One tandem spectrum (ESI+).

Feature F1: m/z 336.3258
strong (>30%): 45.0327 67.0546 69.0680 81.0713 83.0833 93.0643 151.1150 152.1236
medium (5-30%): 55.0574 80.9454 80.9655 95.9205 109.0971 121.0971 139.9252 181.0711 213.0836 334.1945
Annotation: Best ion formula, uncertain: C22H42NO+. Some main peaks are unassigned, so the spectrum may be mixed. It comes off at 195 s.

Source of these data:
Species: Mus musculus
Preparation in this study: Plasma lipidomics by CSH column LC-QTOF (Agilent 6530B), positive mode, MS/MS of pooled samples.
Health: non-diabetic
Method: CSH lipidomics, positive mode, MS/MS, Agilent 6530B QTOF
Strain: NOD
Material: plasma
Dataset: Metabolomics Workbench ST000075 - GNPS - Combined Metabolomics and Lipidomics of Type 1 Diabetes (QTOF)
